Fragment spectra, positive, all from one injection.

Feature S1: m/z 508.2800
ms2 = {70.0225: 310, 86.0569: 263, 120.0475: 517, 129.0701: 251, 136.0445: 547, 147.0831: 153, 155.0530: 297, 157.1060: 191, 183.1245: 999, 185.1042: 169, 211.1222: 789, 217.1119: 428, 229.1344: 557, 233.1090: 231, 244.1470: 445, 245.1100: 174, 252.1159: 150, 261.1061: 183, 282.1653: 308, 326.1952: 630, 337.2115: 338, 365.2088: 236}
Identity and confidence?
No confident match or formula. Observed at 3.0 min.

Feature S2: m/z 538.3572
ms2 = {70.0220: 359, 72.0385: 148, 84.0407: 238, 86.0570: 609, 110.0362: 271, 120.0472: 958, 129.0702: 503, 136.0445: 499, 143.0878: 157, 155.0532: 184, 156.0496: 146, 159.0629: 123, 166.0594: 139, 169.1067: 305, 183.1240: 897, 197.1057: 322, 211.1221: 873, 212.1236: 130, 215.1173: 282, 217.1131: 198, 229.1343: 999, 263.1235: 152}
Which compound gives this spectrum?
No annotation. Observed at 3.2 min.

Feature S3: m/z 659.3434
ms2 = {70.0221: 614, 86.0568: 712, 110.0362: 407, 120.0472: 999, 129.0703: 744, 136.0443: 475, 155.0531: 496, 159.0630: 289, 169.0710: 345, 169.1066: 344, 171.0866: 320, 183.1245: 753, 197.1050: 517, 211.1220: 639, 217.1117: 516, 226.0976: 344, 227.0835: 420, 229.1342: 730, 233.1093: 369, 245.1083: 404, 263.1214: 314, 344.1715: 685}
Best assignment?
No confident match or formula. Observed at 3.0 min.

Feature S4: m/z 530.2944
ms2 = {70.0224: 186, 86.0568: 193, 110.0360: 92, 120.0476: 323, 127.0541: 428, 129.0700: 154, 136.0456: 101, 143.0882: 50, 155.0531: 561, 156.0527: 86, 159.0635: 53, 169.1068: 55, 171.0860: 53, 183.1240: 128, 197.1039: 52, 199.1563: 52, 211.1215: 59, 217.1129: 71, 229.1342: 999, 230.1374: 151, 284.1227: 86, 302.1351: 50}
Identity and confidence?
By mass alone: 127.0541 C10H7+. Observed at 3.2 min.

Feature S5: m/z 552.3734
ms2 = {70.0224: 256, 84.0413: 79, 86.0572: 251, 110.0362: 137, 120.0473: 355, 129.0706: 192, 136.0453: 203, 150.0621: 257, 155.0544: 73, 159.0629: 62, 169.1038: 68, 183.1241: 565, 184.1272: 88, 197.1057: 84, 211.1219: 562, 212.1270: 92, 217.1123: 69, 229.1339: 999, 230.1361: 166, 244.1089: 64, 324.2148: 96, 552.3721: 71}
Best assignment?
Unassigned. Observed at 3.4 min.

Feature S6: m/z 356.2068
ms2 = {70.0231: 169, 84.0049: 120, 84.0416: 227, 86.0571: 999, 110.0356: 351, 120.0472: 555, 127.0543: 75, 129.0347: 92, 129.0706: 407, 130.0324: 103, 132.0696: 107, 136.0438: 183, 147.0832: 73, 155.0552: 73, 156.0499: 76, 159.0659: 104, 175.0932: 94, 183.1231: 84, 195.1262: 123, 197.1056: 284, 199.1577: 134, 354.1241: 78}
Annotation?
By mass alone: 127.0543 C10H7+. Observed at 3.1 min.

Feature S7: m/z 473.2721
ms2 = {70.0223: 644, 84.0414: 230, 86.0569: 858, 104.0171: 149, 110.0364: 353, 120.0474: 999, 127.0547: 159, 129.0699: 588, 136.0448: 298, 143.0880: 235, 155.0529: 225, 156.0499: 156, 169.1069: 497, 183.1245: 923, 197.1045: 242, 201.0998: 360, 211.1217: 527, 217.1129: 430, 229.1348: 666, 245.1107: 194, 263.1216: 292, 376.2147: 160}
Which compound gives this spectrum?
By mass alone: 127.0547 C10H7+. Observed at 3.1 min.

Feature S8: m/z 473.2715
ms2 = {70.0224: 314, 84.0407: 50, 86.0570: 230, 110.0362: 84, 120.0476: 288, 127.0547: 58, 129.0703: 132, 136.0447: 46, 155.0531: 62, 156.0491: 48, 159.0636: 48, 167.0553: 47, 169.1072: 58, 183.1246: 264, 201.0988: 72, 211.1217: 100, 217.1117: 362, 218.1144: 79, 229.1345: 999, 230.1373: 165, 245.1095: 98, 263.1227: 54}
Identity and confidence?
By mass alone: 127.0547 C10H7+. Observed at 3.1 min.

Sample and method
Species: Paenibacillus
Acquired on: impact HD
This injection: treatment: coffee extract; time: 96 h; material: bacterial culture extract; medium: Nutrient Broth
Project: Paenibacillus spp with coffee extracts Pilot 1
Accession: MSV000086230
